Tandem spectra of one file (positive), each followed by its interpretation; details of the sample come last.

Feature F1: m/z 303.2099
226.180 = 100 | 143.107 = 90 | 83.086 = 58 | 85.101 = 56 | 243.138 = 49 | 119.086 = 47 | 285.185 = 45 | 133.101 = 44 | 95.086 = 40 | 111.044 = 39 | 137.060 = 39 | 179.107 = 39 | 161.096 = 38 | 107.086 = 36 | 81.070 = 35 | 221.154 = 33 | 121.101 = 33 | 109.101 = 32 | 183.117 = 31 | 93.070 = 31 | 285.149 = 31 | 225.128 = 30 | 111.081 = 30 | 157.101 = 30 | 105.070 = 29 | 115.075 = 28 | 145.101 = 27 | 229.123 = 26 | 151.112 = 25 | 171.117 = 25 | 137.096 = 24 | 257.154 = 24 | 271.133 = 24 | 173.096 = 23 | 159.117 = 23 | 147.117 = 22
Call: Low-mass fragments fit 171.117 C13H15+, 159.117 C12H15+, 157.101 C12H13+, 147.117 C11H15+, 145.101 C11H13+, 143.107 C8H15O2+, 133.101 C10H13+, 121.101 C9H13+, 119.086 C9H11+, 115.075 C6H11O2+, 111.081 C7H11O+, 109.101 C8H13+, 107.086 C8H11+, 105.070 C8H9+, 95.086 C7H11+, 93.070 C7H9+, 85.101 C6H13+, 83.086 C6H11+, 81.070 C6H9+. Formula: undetermined. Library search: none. Observed at 9.6 min.

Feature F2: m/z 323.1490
291.123 = 100 (C16H19O5+ loss of CH4O) | 231.101 = 87 (C14H15O3+ loss of C3H8O3) | 217.086 = 63 (C13H13O3+) | 259.097 = 51 (C15H15O4+ loss of C2H8O2) | 95.086 = 41 (C7H11+) | 263.128 = 39 (C15H19O4+ loss of C2H4O2) | 199.075 = 37 | 231.137 = 37 (C15H19O2+ loss of C2H4O4) | 245.154 = 36 (C16H21O2+ loss of CH2O4) | 189.091 = 36 (C12H13O2+) | 133.101 = 35 (C10H13+) | 161.096 = 35 (C11H13O+) | 203.107 = 35 (C13H15O2+) | 107.086 = 34 (C8H11+) | 81.070 = 34 (C6H9+) | 291.159 = 33 | 185.132 = 33 (C14H17+) | 119.086 = 32 (C9H11+) | 305.211 = 32 | 145.101 = 32 (C11H13+) | 121.101 = 32 (C9H13+) | 175.112 = 31 (C12H15O+) | 263.164 = 31 | 157.101 = 31 (C12H13+) | 213.127 = 31 (C15H17O+) | 171.117 = 31 (C13H15+) | 143.086 = 31 (C11H11+) | 273.185 = 30 | 203.143 = 28 (C14H19O+) | 109.101 = 27 (C8H13+) | 217.121 = 27 | 273.148 = 26 | 105.070 = 26 (C8H9+) | 189.127 = 25 (C13H17O+) | 93.070 = 25 (C7H9+) | 149.096 = 24 (C10H13O+)
Call: Ion C17H23O6+, likely [M+H]+ of C17H22O6; structure open. Observed at 9.6 min.

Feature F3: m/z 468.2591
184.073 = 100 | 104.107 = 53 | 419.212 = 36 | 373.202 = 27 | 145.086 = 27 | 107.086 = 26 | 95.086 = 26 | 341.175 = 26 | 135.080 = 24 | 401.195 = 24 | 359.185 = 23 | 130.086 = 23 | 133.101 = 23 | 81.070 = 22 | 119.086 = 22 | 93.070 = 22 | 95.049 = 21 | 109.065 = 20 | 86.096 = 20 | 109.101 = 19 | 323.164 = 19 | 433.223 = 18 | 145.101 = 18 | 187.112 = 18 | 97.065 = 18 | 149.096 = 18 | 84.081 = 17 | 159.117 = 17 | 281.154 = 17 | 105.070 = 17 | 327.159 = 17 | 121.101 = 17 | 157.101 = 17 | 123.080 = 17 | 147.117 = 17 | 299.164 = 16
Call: Precursor loses H2O + NH3 to 433.223. Low-mass fragments fit 159.117 C12H15+, 157.101 C12H13+, 149.096 C10H13O+, 147.117 C11H15+, 145.101 C11H13+, 145.086 C7H13O3+, 135.080 C9H11O+, 133.101 C10H13+, 130.086 C6H12NO2+, 123.080 C8H11O+, 121.101 C9H13+, 119.086 C9H11+, 109.101 C8H13+, 109.065 C7H9O+, 107.086 C8H11+, 105.070 C8H9+, 104.107 C5H14NO+, 97.065 C6H9O+, 95.086 C7H11+, 95.049 C6H7O+, 93.070 C7H9+, 86.096 C5H12N+, 84.081 C5H10N+, 81.070 C6H9+. Formula: undetermined. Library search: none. Observed at 9.6 min.

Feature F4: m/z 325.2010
293.174 = 100 (C17H25O4+ loss of CH4O) | 265.180 = 77 (C16H25O3+ loss of C2H4O2) | 167.107 = 40 (C10H15O2+) | 101.060 = 40 (C5H9O2+) | 129.055 = 38 (C6H9O3+) | 109.101 = 31 (C8H13+) | 209.117 = 24 (C12H17O3+) | 261.112 = 24 | 95.086 = 21 (C7H11+) | 89.060 = 21 | 125.096 = 21 (C8H13O+) | 107.085 = 20 (C8H11+) | 119.085 = 19 (C9H11+) | 233.117 = 19 | 293.139 = 18 | 81.070 = 17 (C6H9+) | 275.165 = 16 (C17H23O3+ loss of CH6O2) | 145.101 = 16 (C11H13+) | 159.117 = 16 (C12H15+) | 137.096 = 15 (C9H13O+) | 249.128 = 15 | 173.096 = 15 (C12H13O+) | 121.101 = 15 (C9H13+) | 133.101 = 15 (C10H13+) | 93.070 = 14 (C7H9+) | 196.126 = 14 | 195.122 = 14 | 215.143 = 14 (C15H19O+) | 265.145 = 14 | 149.096 = 14 (C10H13O+) | 187.112 = 14 | 191.107 = 14 (C12H15O2+) | 247.170 = 13 (C16H23O2+ loss of C2H6O3) | 205.122 = 13 (C13H17O2+) | 173.133 = 12 (C13H17+) | 99.080 = 12 (C6H11O+)
Call: Ion C18H29O5+, likely [M+H]+ of C18H28O5; structure open. Observed at 9.6 min.

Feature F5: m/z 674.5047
117.091 = 100 (C6H13O2+) | 175.133 = 42 (C9H19O3+) | 115.075 = 16 (C6H11O2+) | 233.175 = 13 (C12H25O4+) | 99.081 = 5 (C6H11O+) | 101.096 = 4 (C6H13O+) | 97.065 = 4 | 81.070 = 3 | 291.217 = 3 | 87.044 = 3 | 89.060 = 2 | 295.228 = 2 | 109.065 = 2 | 296.231 = 2 | 95.049 = 2 | 105.070 = 2 | 133.086 = 2 | 95.086 = 2 | 93.070 = 2
Call: Tentatively PPG (11), CC(O)COC(C)COC(C)COC(C)COC(C)COC(C)COC(C)COC(C)COC(C)COC(C)COC(C)CO (C33H68O12, [M+NH4]+). Observed at 9.7 min.
Possible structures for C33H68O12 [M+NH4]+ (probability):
PPG (11), CC(O)COC(C)COC(C)COC(C)COC(C)COC(C)COC(C)COC(C)COC(C)COC(C)COC(C)CO: 69%
something else: 31%

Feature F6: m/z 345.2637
277.216 = 100 (C18H29O2+ loss of CH8O3) | 121.101 = 55 (C9H13+) | 139.112 = 54 (C9H15O+) | 295.227 = 52 (C18H31O3+ loss of CH6O2) | 85.101 = 51 (C6H13+) | 113.096 = 48 (C7H13O+) | 95.086 = 47 (C7H11+) | 81.070 = 37 (C6H9+) | 309.243 = 37 (C19H33O3+ loss of 2 H2O) | 93.070 = 32 (C7H9+) | 107.086 = 31 (C8H11+) | 165.127 = 29 (C11H17O+) | 149.096 = 29 (C10H13O+) | 183.138 = 26 (C11H19O2+) | 147.117 = 24 (C11H15+) | 125.096 = 23 (C8H13O+) | 97.101 = 22 (C7H13+) | 185.117 = 20 (C10H17O3+) | 141.127 = 20 (C9H17O+) | 109.101 = 20 (C8H13+) | 79.054 = 20 (C6H7+) | 155.107 = 19 (C9H15O2+) | 119.086 = 16 (C9H11+) | 131.086 = 16 (C10H11+) | 217.143 = 16 (C11H21O4+) | 105.070 = 16 (C8H9+) | 133.101 = 15 (C10H13+) | 167.107 = 15 (C10H15O2+) | 99.080 = 15 (C6H11O+) | 135.117 = 15 (C10H15+) | 83.086 = 14 (C6H11+) | 91.054 = 14 (C7H7+) | 259.206 = 13 (C18H27O+ loss of CH10O4) | 161.133 = 12 (C12H17+) | 95.049 = 11 (C6H7O+) | 97.065 = 11 (C6H9O+)
Call: Tentatively the lipid FA 18:1;O3 methyl ester (C19H36O5, [M+H]+). Observed at 9.7 min.

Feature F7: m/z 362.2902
277.216 = 100 (C18H29O2+ loss of CH11NO3) | 295.227 = 93 (C18H31O3+ loss of CH9NO2) | 309.242 = 75 (C19H33O3+ loss of 2 H2O + NH3) | 113.096 = 46 (C7H13O+) | 85.101 = 40 (C6H13+) | 139.112 = 32 (C9H15O+) | 121.101 = 29 (C9H13+) | 185.117 = 29 (C10H17O3+) | 95.085 = 27 (C7H11+) | 165.127 = 21 (C11H17O+) | 125.096 = 19 (C8H13O+) | 183.138 = 19 (C11H19O2+) | 81.070 = 18 (C6H9+) | 217.143 = 18 (C11H21O4+) | 149.096 = 18 (C10H13O+) | 107.085 = 17 (C8H11+) | 147.117 = 15 (C11H15+) | 93.070 = 15 (C7H9+) | 141.127 = 14 (C9H17O+) | 97.101 = 14 (C7H13+) | 259.206 = 14 (C18H27O+) | 167.107 = 14 (C10H15O2+) | 155.107 = 14 (C9H15O2+) | 203.127 = 13 (C10H19O4+) | 193.122 = 12 (C12H17O2+) | 109.101 = 11 (C8H13+) | 189.112 = 11 (C9H17O4+) | 135.117 = 10 (C10H15+) | 99.080 = 9 (C6H11O+) | 79.054 = 9 (C6H7+) | 83.086 = 9 (C6H11+) | 133.101 = 9 (C10H13+) | 131.085 = 8 (C10H11+) | 169.122 = 8 (C10H17O2+) | 161.132 = 8 (C12H17+) | 119.085 = 7 (C9H11+)
Call: Tentatively the lipid FA 18:1;O3 methyl ester (C19H36O5, [M+NH4]+). Observed at 9.7 min.

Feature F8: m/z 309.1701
179.107 = 100 (C11H15O2+) | 249.091 = 76 | 249.148 = 76 (C15H21O3+ loss of C2H4O2) | 163.112 = 71 (C11H15O+) | 309.168 = 66 (precursor) | 277.144 = 54 (C16H21O4+ loss of CH4O) | 277.216 = 54 | 129.055 = 47 (C6H9O3+) | 145.101 = 47 (C11H13+) | 101.060 = 44 (C5H9O2+) | 107.086 = 43 (C8H11+) | 259.133 = 42 (C16H19O3+ loss of CH6O2) | 85.065 = 41 (C5H9O+) | 231.138 = 40 (C15H19O2+ loss of C2H6O3) | 119.086 = 37 (C9H11+) | 93.070 = 37 (C7H9+) | 245.154 = 37 (C16H21O2+ loss of CH2O2 + H2O) | 95.086 = 36 (C7H11+) | 217.123 = 34 (C14H17O2+ loss of C3H8O3) | 194.126 = 33 | 81.070 = 33 (C6H9+) | 105.070 = 32 (C8H9+) | 193.122 = 31 (C12H17O2+) | 121.101 = 31 (C9H13+) | 133.101 = 30 (C10H13+) | 171.117 = 29 (C13H15+) | 147.080 = 28 (C10H11O+) | 109.101 = 27 (C8H13+) | 189.128 = 27 (C13H17O+) | 157.101 = 26 (C12H13+) | 161.133 = 26 (C12H17+) | 137.096 = 24 (C9H13O+) | 149.096 = 24 (C10H13O+) | 147.117 = 24 (C11H15+) | 277.180 = 24 | 161.096 = 24 (C11H13O+)
Call: Tentative composition C17H25O5+. Observed at 9.7 min.

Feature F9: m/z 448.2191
155.071 = 100 (C8H11O3+) | 405.202 = 43 | 95.086 = 40 (C7H11+) | 107.086 = 36 (C8H11+) | 133.101 = 34 (C10H13+) | 81.070 = 33 (C6H9+) | 221.153 = 33 (C14H21O2+) | 105.070 = 31 (C8H9+) | 119.086 = 30 (C9H11+) | 121.101 = 28 (C9H13+) | 135.080 = 27 (C9H11O+) | 109.101 = 27 (C8H13+) | 109.065 = 27 (C7H9O+) | 413.239 = 26 | 93.070 = 26 (C7H9+) | 123.080 = 24 (C8H11O+) | 131.086 = 23 (C10H11+) | 149.096 = 23 (C10H13O+) | 147.081 = 23 (C10H11O+) | 145.101 = 23 (C11H13+) | 165.091 = 22 (C10H13O2+) | 399.175 = 22 | 163.076 = 22 (C10H11O2+) | 95.049 = 22 (C6H7O+) | 157.101 = 21 (C12H13+) | 91.054 = 21 (C7H7+) | 121.065 = 21 (C8H9O+) | 99.044 = 21 (C5H7O2+) | 431.196 = 20 | 191.107 = 19 (C12H15O2+) | 371.185 = 19 | 173.096 = 19 (C12H13O+) | 87.044 = 18 (C4H7O2+) | 161.096 = 18 (C11H13O+) | 137.060 = 18 (C8H9O2+) | 125.096 = 18 (C8H13O+)
Call: Ion C20H34NO10+, likely [M+NH4]+ of C20H30O10; structure open. A better scan would help confirm this. Observed at 9.7 min.
Possible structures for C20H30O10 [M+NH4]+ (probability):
CC1CC(=O)OC(C)CC(=O)OC(C)CC(=O)OC(C)CC(=O)OC(C)CC(=O)O1: 36%
something else: 64%

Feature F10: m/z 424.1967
129.091 = 100 (C7H13O2+) | 357.170 = 62 | 283.133 = 56 (C18H19O3+) | 375.180 = 53 | 325.144 = 35 (C20H21O4+ loss of CH9NO4) | 143.070 = 25 (C7H11O3+) | 297.149 = 22 (C19H21O3+) | 279.138 = 21 (C19H19O2+) | 255.139 = 20 (C17H19O2+) | 115.076 = 19 (C6H11O2+) | 259.133 = 17 (C16H19O3+) | 301.144 = 17 (C18H21O4+) | 329.175 = 16 (C20H25O4+ loss of CH5NO4) | 269.155 = 16 (C18H21O2+) | 315.159 = 15 (C19H23O4+) | 343.155 = 14 (C20H23O5+ loss of CH7NO3) | 279.087 = 14 (C14H15O6+) | 333.170 = 14 (C19H25O5+ loss of C2H5NO3) | 389.192 = 13 | 237.129 = 13 | 81.070 = 13 (C6H9+) | 133.101 = 12 (C10H13+) | 119.086 = 12 (C9H11+) | 347.186 = 12 (C20H27O5+ loss of CH3NO3) | 95.086 = 12 (C7H11+) | 109.101 = 12 (C8H13+) | 145.101 = 12 (C11H13+) | 97.065 = 11 (C6H9O+) | 149.096 = 11 (C10H13O+) | 161.096 = 11 (C11H13O+) | 241.123 = 11 (C16H17O2+) | 265.123 = 11 (C18H17O2+) | 123.080 = 10 (C8H11O+) | 105.070 = 10 (C8H9+) | 121.101 = 10 (C9H13+) | 135.080 = 10 (C9H11O+)
Call: Tentative composition C21H30NO8+. Observed at 9.8 min.

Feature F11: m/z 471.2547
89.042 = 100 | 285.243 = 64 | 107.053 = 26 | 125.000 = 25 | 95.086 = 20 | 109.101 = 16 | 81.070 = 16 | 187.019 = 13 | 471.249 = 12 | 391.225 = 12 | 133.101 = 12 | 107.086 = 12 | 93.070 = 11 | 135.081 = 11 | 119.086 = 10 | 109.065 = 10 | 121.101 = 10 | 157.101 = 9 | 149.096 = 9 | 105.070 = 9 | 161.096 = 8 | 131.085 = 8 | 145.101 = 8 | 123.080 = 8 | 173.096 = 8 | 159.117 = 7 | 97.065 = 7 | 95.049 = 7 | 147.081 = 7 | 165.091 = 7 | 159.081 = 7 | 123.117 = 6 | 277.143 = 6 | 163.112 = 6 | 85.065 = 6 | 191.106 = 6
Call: Low-mass fragments fit 163.112 C11H15O+, 159.117 C12H15+, 157.101 C12H13+, 149.096 C10H13O+, 145.101 C11H13+, 135.081 C9H11O+, 133.101 C10H13+, 131.085 C10H11+, 123.117 C9H15+, 123.080 C8H11O+, 121.101 C9H13+, 119.086 C9H11+, 109.101 C8H13+, 109.065 C7H9O+, 107.086 C8H11+, 105.070 C8H9+, 97.065 C6H9O+, 95.086 C7H11+, 95.049 C6H7O+, 93.070 C7H9+, 85.065 C5H9O+, 81.070 C6H9+. Formula: undetermined. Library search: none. Observed at 9.8 min.

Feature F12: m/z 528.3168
215.180 = 100 (C16H23+) | 145.101 = 65 (C11H13+) | 133.101 = 64 (C10H13+) | 119.086 = 62 (C9H11+) | 173.133 = 61 (C13H17+) | 239.180 = 60 (C18H23+) | 131.086 = 57 (C10H11+) | 105.070 = 55 (C8H9+) | 257.190 = 52 (C18H25O+) | 159.117 = 49 (C12H15+) | 229.195 = 47 (C17H25+) | 121.101 = 46 (C9H13+) | 95.086 = 45 (C7H11+) | 93.070 = 43 (C7H9+) | 81.070 = 43 (C6H9+) | 107.086 = 42 (C8H11+) | 91.054 = 39 (C7H7+) | 147.117 = 36 (C11H15+) | 109.101 = 35 (C8H13+) | 135.080 = 33 (C9H11O+) | 117.070 = 33 (C9H9+) | 183.117 = 31 (C14H15+) | 135.117 = 31 (C10H15+) | 169.101 = 31 (C13H13+) | 161.133 = 29 (C12H17+) | 213.164 = 28 (C16H21+) | 171.117 = 28 (C13H15+) | 79.054 = 28 (C6H7+) | 157.101 = 28 (C12H13+) | 197.133 = 28 (C15H17+) | 175.148 = 26 (C13H19+) | 143.086 = 23 (C11H11+) | 173.096 = 23 (C12H13O+) | 201.127 = 22 (C14H17O+) | 161.096 = 22 (C11H13O+) | 109.065 = 21 (C7H9O+)
Call: Tentative composition C27H46NO9+. Observed at 9.8 min.

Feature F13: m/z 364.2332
129.018 = 100 (C5H5O4+) | 185.081 = 89 (C9H13O4+) | 143.034 = 35 (C6H7O4+) | 217.107 = 26 (C10H17O5+) | 89.060 = 21 (C4H9O2+) | 95.086 = 19 (C7H11+) | 183.174 = 17 (C12H23O+) | 255.105 = 14 | 315.159 = 13 | 81.070 = 12 (C6H9+) | 109.101 = 12 (C8H13+) | 145.122 = 11 (C8H17O2+) | 121.101 = 11 (C9H13+) | 189.164 = 10 (C14H21+) | 107.086 = 10 (C8H11+) | 347.186 = 10 | 287.165 = 10 | 329.176 = 10 | 259.153 = 10 (C13H23O5+) | 133.101 = 10 (C10H13+) | 99.081 = 9 (C6H11O+) | 93.070 = 9 (C7H9+) | 207.175 = 9 (C14H23O+) | 229.144 = 9 (C12H21O4+) | 125.096 = 8 (C8H13O+) | 83.086 = 8 (C6H11+) | 223.131 = 8 | 113.096 = 8 (C7H13O+) | 269.154 = 8 | 157.122 = 8 (C9H17O2+) | 119.086 = 7 (C9H11+) | 149.096 = 7 (C10H13O+) | 163.133 = 7 (C8H19O3+) | 139.112 = 7 (C9H15O+) | 181.123 = 7 (C11H17O2+) | 97.101 = 6 (C7H13+)
Call: Ion C17H34NO7+, likely [M+NH4]+ of C17H30O7; structure open. A better scan would help confirm this. Observed at 9.8 min.

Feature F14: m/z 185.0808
129.018 = 100 (C5H5O4+ loss of C4H8) | 107.086 = 15 (C8H11+ loss of CH2O4) | 83.086 = 14 (C6H11+) | 117.980 = 13 | 97.101 = 13 (C7H13+ loss of C2O4) | 157.101 = 12 | 125.096 = 11 | 114.956 = 11 | 116.972 = 11 | 143.086 = 10 | 93.070 = 9 (C7H9+ loss of C2H4O4) | 149.133 = 8 | 129.070 = 7 | 81.070 = 7 (C6H9+) | 170.109 = 7 | 111.081 = 6 (C7H11O+ loss of C2H2O3) | 115.964 = 6 | 121.101 = 6 | 97.065 = 5 (C6H9O+ loss of C3H4O3) | 87.008 = 5 (C3H3O3+ loss of C6H10O) | 125.060 = 5 (C7H9O2+ loss of C2H4O2) | 109.101 = 5 | 111.008 = 5 (C5H3O3+ loss of C4H10O) | 142.077 = 4 | 79.055 = 4 (C6H7+) | 132.967 = 4 | 95.086 = 4 (C7H11+ loss of C2H2O4) | 111.044 = 4 (C6H7O2+ loss of C3H6O2) | 161.969 = 4 | 139.075 = 3 | 167.143 = 3 | 167.107 = 3 | 139.112 = 3 | 105.070 = 3 | 83.049 = 3 | 153.128 = 3
Call: Ion C9H13O4+, likely [M+H]+ of C9H12O4; structure open. Observed at 9.9 min.

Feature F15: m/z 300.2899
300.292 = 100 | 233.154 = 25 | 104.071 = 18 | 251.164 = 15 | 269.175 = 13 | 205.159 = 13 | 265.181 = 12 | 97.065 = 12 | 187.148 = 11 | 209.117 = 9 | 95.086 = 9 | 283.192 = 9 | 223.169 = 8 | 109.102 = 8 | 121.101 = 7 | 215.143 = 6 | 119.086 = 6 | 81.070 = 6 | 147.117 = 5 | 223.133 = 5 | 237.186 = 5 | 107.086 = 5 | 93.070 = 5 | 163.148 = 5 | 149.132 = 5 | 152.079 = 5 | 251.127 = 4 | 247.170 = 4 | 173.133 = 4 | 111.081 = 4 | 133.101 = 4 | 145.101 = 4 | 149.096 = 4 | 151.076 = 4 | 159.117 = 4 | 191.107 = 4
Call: Low-mass fragments fit 104.071 C4H10NO2+, 97.065 C6H9O+, 95.086 C7H11+, 93.070 C7H9+, 81.070 C6H9+. Formula: undetermined. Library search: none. Observed at 9.9 min.

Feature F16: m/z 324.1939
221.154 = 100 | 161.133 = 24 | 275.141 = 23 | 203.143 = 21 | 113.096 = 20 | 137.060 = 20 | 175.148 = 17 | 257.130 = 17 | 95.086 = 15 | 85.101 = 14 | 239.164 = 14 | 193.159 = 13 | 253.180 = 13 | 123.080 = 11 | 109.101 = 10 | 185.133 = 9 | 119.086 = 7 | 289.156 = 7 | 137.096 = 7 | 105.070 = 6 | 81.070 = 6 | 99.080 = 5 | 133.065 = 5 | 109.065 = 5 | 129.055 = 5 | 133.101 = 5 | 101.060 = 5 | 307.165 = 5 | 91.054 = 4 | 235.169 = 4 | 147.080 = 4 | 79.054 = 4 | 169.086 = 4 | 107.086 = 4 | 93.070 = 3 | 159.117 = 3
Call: Low-mass fragments fit 161.133 C12H17+, 137.096 C9H13O+, 137.060 C8H9O2+, 123.080 C8H11O+, 119.086 C9H11+, 113.096 C7H13O+, 109.101 C8H13+, 109.065 C7H9O+, 105.070 C8H9+, 99.080 C6H11O+, 95.086 C7H11+, 85.101 C6H13+, 81.070 C6H9+. Formula candidates: C14H31NO5P+ (score 0.23, explains 100%). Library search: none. Observed at 10.0 min.

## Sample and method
Source given for the study: environmental samples
Acquired on: Q Exactive
Study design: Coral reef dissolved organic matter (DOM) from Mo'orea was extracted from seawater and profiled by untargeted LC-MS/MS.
Preparation in this study: Seawater filtered at 0.22 µm, acidified to pH<2, extracted on Bond Elut PPL cartridges, resuspended; LC-MS/MS on Q Exactive; features processed in MZmine3.
Setting: coral reef, Mo'orea
Method: Q Exactive LC-MS/MS, PPL extract
Material: seawater DOM (PPL extract)
Study: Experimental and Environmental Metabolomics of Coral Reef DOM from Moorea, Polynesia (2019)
